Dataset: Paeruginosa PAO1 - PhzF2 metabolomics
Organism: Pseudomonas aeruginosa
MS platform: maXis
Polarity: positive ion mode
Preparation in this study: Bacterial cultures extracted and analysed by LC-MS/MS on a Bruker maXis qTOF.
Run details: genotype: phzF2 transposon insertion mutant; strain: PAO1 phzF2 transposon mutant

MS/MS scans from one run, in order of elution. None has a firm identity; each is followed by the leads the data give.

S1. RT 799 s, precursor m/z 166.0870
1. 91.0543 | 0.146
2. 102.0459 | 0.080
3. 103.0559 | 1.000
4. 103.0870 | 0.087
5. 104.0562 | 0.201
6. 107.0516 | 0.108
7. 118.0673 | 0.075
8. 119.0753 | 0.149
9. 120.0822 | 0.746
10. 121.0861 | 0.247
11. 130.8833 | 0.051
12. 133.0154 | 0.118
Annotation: Ion formula probably C9H12NO2+. This scan alone may not settle the call. Some main peaks are unassigned, so the spectrum may be mixed.

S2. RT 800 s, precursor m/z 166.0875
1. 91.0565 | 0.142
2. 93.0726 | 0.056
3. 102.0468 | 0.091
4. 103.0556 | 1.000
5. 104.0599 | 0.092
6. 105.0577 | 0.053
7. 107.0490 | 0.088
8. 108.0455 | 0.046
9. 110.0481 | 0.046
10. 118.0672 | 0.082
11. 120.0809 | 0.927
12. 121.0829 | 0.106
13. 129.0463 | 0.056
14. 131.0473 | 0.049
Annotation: [M+H]+ of C9H11NO2; best candidate, uncertain: Phenylalanine, NC(Cc1ccccc1)C(=O)O.
Structure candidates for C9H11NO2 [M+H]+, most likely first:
Phenylalanine, NC(Cc1ccccc1)C(=O)O 0.66
not listed 0.34
Annotated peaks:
103.0556 = C8H7+ (CH5NO2 lost)
107.0490 = C7H7O+ (C2H5NO lost)
108.0455 = C6H6NO+ (C3H6O lost)
120.0809 = C8H10N+ (CH2O2 lost)

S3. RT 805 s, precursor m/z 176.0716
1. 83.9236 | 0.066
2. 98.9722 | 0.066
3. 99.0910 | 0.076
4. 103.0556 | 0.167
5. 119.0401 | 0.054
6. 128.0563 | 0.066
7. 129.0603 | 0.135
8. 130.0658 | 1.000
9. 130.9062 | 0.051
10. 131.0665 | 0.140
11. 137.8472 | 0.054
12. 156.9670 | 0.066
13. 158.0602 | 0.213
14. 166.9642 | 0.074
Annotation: C10H10NO2+; most likely C10H9NO2 as [M+H]+. No structure assigned. This scan alone may not settle the call.
Structure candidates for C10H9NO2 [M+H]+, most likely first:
Indole-3-acetic acid, O=C(O)Cc1c[nH]c2ccccc12 0.14
2-(1H-isoindol-1-yl)acetic acid, O=C(O)CC1N=Cc2ccccc21 0.03
1H-indol-3-ylmethyl formate, O=COCc1c[nH]c2ccccc12 0.03
not listed 0.80
Annotated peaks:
103.0556 = C8H7+ (C2H3NO2 lost)
130.0658 = C9H8N+ (CH2O2 lost)
158.0602 = C10H8NO+ (H2O lost)

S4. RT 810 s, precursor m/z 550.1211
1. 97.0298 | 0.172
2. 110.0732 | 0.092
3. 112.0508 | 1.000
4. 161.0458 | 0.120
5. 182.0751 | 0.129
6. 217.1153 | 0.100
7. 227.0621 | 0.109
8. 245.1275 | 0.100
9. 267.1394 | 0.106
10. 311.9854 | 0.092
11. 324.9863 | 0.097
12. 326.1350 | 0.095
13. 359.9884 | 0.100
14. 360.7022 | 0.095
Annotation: Ion formula probably C18H25N5O13P+.
Structure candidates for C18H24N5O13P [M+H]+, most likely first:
Nc1ccn(C2OC(CO)C(OP(=O)(O)OCC3OC(n4ccc(=O)[nH]c4=O)C(O)C3O)C2O)c(=O)n1 0.32
Nc1ccn(C2OC(COP(=O)(O)OC3C(CO)OC(n4ccc(=O)[nH]c4=O)C3O)C(O)C2O)c(=O)n1 0.13
not listed 0.55
Annotated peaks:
97.0298 = C5H5O2+
324.9863 = C11H6N2O8P+

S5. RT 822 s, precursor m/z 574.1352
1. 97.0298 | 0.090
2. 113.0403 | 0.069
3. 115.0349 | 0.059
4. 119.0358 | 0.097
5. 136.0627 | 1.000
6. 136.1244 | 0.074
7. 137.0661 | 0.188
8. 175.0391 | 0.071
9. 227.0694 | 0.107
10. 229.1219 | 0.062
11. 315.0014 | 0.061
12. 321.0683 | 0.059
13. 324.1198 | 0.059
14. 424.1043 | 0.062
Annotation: C19H25N7O12P+; most likely C19H24N7O12P as [M+H]+. No structure assigned. This scan alone may not settle the call.
Structure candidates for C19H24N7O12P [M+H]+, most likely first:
Nc1ncnc2c1ncn2C1OC(CO)C(OP(=O)(O)OCC2OC(n3ccc(=O)[nH]c3=O)C(O)C2O)C1O 0.23
Uridylyladenosine, Nc1ncnc2c1ncn2C1OC(COP(=O)(O)OC2C(CO)OC(n3ccc(=O)[nH]c3=O)C2O)C(O)C1O 0.08
Nc1ncnc2c1ncn2C1OC(COP(=O)(O)OC2C(O)C(CO)OC2n2ccc(O)nc2=O)C(O)C1O 0.08
Nc1ncnc2c1ncn2C1OC(CC(OP(=O)(O)O)C2OC(n3ccc(=O)[nH]c3=O)C(O)C2O)C(O)C1O 0.03
not listed 0.58
Annotated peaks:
97.0298 = C5H5O2+

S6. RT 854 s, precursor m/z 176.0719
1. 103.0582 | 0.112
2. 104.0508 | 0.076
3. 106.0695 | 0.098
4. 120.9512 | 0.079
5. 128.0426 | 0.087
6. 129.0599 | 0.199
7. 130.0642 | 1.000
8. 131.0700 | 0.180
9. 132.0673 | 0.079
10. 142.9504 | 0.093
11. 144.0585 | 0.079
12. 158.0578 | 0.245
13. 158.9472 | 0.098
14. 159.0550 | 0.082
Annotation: C10H10NO2+; most likely C10H9NO2 as [M+H]+. No structure assigned.
Structure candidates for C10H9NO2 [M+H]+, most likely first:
Indole-3-acetic acid, O=C(O)Cc1c[nH]c2ccccc12 0.30
Indole-2-acetic acid, O=C(O)Cc1cc2ccccc2[nH]1 0.12
not listed 0.58
Annotated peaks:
104.0508 = C7H6N+ (C3H4O2 lost)
130.0642 = C9H8N+ (CH2O2 lost)

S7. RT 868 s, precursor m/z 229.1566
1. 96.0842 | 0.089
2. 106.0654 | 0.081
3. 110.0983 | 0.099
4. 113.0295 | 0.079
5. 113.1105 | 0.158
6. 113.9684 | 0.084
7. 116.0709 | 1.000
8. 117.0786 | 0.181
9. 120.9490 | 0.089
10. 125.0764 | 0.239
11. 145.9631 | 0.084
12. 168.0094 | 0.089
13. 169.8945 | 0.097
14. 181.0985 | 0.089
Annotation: C11H21N2O3+; most likely C11H20N2O3 as [M+H]+. No structure assigned.
Annotated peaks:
106.0654 = C7H8N+
116.0709 = C5H10NO2+
181.0985 = C9H13N2O2+ (C2H8O lost)

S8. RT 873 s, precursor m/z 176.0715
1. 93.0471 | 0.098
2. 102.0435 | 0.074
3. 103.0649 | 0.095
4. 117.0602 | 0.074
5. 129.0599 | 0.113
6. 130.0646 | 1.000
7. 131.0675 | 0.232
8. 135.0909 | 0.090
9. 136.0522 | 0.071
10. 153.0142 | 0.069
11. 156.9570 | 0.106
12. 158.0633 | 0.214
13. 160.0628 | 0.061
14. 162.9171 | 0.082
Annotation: C10H10NO2+; most likely C10H9NO2 as [M+H]+. No structure assigned. This scan alone may not settle the call.
Annotated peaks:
130.0646 = C9H8N+ (CH2O2 lost)
